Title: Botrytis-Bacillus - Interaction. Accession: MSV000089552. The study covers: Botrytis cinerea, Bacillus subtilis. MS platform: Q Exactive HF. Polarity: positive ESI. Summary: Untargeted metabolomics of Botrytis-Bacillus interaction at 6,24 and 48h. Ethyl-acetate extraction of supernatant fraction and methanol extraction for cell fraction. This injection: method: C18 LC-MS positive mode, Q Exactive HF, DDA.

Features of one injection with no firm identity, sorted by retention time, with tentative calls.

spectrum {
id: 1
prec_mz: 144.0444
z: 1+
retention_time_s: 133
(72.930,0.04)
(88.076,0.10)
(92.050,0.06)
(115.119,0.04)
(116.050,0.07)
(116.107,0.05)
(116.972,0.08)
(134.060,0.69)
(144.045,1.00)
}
Ion formula C9H6NO+; adduct and structure open. This ion alone may not settle the call.

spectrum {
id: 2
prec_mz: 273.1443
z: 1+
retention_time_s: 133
(69.070,0.05) C5H9+
(72.081,0.06) C4H10N+
(86.097,1.00) C5H12N+
(88.040,0.07) C3H6NO2+
(90.055,0.66) C3H8NO2+
(100.040,0.04) C4H6NO2+
(105.070,0.32) C8H9+
(114.055,0.06) C5H8NO2+
(128.107,0.13) C7H14NO+
(132.102,0.08) C6H14NO2+
(136.076,0.23) C8H10NO+
(156.102,0.43) C8H14NO2+
(199.076,0.05)
(199.095,0.18)
(224.282,0.07)
(227.089,0.10)
(245.100,0.20)
(245.127,0.06)
}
Likely formula C12H20N2O5 ([M+H]+, ion C12H21N2O5+).

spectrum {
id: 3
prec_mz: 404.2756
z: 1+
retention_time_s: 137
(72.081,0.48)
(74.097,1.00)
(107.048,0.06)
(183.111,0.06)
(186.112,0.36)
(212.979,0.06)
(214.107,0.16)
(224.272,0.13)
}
By mass alone: 74.097 C4H12N+, 72.081 C4H10N+. Formula: undetermined. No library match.

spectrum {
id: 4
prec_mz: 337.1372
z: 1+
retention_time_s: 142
(86.097,0.11) C5H12N+
(91.055,0.29) C7H7+
(98.060,0.06) C5H8NO+
(118.963,0.06)
(120.081,0.39) C8H10N+
(128.107,0.07) C7H14NO+
(136.076,0.06) C8H10NO+
(148.075,0.05) C9H10NO+
(164.070,0.11) C9H10NO2+
(165.054,0.04) C9H9O3+
(166.085,0.10)
(178.086,0.07)
(193.015,0.05)
(220.041,0.23)
(224.053,1.00) C8H11NNaO5+
(291.133,0.06) C13H20N2NaO4+
(303.323,0.05)
(337.136,0.63) C14H22N2NaO6+ (precursor)
}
Tentative composition C14H22N2NaO6+. This ion alone may not settle the call.

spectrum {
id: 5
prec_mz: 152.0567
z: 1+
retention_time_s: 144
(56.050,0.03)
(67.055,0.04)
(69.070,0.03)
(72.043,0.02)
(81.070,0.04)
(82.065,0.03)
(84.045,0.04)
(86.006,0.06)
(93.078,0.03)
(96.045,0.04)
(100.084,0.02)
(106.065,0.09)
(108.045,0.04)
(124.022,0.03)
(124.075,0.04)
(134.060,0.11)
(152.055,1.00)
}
By mass alone: 108.045 C6H6NO+, 106.065 C7H8N+, 96.045 C5H6NO+, 84.045 C4H6NO+, 82.065 C5H8N+. Possible markers: 84.045 (glutamate or glutamine fragment). Formula: undetermined. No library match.

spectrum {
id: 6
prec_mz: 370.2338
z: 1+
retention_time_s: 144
(57.071,0.07) C4H9+
(70.066,0.18) C4H8N+
(72.081,0.66) C4H10N+
(74.097,1.00) C4H12N+
(86.097,0.05) C5H12N+
(116.070,0.05) C5H10NO2+
(118.086,0.16) C5H12NO2+
(126.055,0.20) C6H8NO2+
(144.065,0.08) C6H10NO3+
(154.050,0.16) C7H8NO3+
(225.123,0.38) C11H17N2O3+
(233.128,0.10)
}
Tentative composition C18H32N3O5+. This ion alone may not settle the call.

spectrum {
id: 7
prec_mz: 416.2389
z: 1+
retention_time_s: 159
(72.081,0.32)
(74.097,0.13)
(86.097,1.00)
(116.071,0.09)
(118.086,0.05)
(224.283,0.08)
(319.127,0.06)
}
Tentative composition C22H31N4O4+. What was isolated is the M+1 isotope of that ion.

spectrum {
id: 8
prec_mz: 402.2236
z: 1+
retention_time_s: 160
(55.055,0.05) C4H7+
(72.081,1.00) C4H10N+
(74.097,0.09) C4H12N+
(86.097,0.78) C5H12N+
(132.102,0.09) C6H14NO2+
(154.940,0.05)
(154.954,0.04)
(168.065,0.05) C8H10NO3+
(175.107,0.10)
(175.812,0.05)
(200.128,0.15) C10H18NO3+
(224.125,0.06) C7H18N3O5+
(228.123,0.07) C11H18NO4+
(303.317,0.05)
(359.101,0.05)
(385.126,0.04)
}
Tentative composition C18H32N3O7+. This ion alone may not settle the call.

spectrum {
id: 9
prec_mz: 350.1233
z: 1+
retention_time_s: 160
(74.097,0.06) C4H12N+
(95.050,0.34) C6H7O+
(120.081,1.00) C8H10N+
(129.054,0.05) C6H9O3+
(156.066,0.11) C7H10NO3+
(157.050,0.11) C7H9O4+
(157.069,0.06)
(166.086,0.04) C9H12NO2+
(167.034,0.15) C8H7O4+
(183.076,0.06)
(184.079,0.06)
(185.045,0.16) C8H9O5+
(240.101,0.05)
(258.112,0.10) C15H16NO3+
(268.095,0.04)
(286.107,0.27) C16H16NO4+
(304.118,0.32)
(332.111,0.04)
}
Likely formula C17H19NO7 ([M+H]+, ion C17H20NO7+). Likely class: Carboxylic acids and derivatives.

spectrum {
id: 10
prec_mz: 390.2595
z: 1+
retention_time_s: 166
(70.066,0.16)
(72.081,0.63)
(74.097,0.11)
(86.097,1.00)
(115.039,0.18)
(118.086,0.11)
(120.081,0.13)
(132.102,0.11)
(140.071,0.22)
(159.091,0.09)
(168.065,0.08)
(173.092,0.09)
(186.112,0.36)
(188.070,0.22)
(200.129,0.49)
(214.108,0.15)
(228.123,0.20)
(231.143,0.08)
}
By mass alone: 173.092 C7H13N2O3+, 140.071 C7H10NO2+, 132.102 C6H14NO2+, 120.081 C8H10N+, 118.086 C5H12NO2+, 115.039 C5H7O3+, 86.097 C5H12N+, 74.097 C4H12N+, 72.081 C4H10N+, 70.066 C4H8N+. Possible markers: 86.097 (leucine or isoleucine immonium), 70.066 (proline immonium). Tentative formulas, best first: C18H36N3O6+ (score 0.24, explains 81%). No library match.

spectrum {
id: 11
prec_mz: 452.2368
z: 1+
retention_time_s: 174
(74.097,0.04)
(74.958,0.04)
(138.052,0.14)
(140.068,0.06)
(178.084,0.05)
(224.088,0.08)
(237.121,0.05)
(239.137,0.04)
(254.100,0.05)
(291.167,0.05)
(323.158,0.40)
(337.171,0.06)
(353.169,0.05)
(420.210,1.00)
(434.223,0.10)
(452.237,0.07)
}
Tentative formulas, best first: C20H35N3NaO7+ (score 0.48, explains 64%). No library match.

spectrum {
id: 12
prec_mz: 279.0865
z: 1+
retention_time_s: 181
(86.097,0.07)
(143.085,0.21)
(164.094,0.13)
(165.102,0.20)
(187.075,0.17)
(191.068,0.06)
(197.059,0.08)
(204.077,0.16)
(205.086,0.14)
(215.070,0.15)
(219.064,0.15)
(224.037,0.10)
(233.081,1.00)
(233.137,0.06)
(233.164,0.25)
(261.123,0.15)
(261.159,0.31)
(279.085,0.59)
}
Losses from the precursor: CH2O2 to 233.081, C2H2O3 to 205.086. By mass alone: 86.097 C5H12N+. Formula: undetermined. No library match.

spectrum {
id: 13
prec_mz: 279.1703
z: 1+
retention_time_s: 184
(69.034,0.14) C4H5O+
(69.070,0.08) C5H9+
(83.050,0.09) C5H7O+
(86.097,0.12) C5H12N+
(120.081,0.05) C8H10N+
(129.055,0.12) C6H9O3+
(143.086,0.04) C11H11+
(163.087,0.06) C9H11N2O+
(164.095,0.42) C9H12N2O+•
(165.102,0.57) C9H13N2O+
(187.076,0.05) C12H11O2+
(205.098,0.05) C11H13N2O2+
(233.080,0.14)
(233.127,0.04)
(233.165,0.85) C14H21N2O+
(261.160,1.00) C15H21N2O2+
(279.170,0.55) C15H23N2O3+ (precursor)
}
Likely formula C15H22N2O3 ([M+H]+, ion C15H23N2O3+).

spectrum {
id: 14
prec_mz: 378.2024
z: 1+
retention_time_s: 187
(84.081,0.19) C5H10N+
(86.097,0.08) C5H12N+
(120.044,0.04) C7H6NO+
(120.081,0.04) C8H10N+
(148.039,0.21) C8H6NO2+
(171.080,0.05) C12H11O+
(191.118,0.32) C11H15N2O+
(219.113,1.00) C12H15N2O2+
(247.108,0.05) C13H15N2O3+
}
Likely formula C19H27N3O5 ([M+H]+, ion C19H28N3O5+).

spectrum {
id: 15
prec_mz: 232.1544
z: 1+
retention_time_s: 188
(72.081,0.21) C4H10N+
(86.097,0.70) C5H12N+
(91.055,0.06) C7H7+
(103.054,0.05) C8H7+
(107.049,0.04) C7H7O+
(118.087,0.05) C5H12NO2+
(120.081,0.04) C8H10N+
(131.049,0.05)
(132.102,0.17) C6H14NO2+
(184.076,0.06)
(186.091,1.00)
(186.149,0.13) C10H20NO2+
(214.122,0.16)
(219.099,0.06)
}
Ion formula C11H22NO4+; adduct and structure open. Likely class: Carboxylic acids and derivatives.
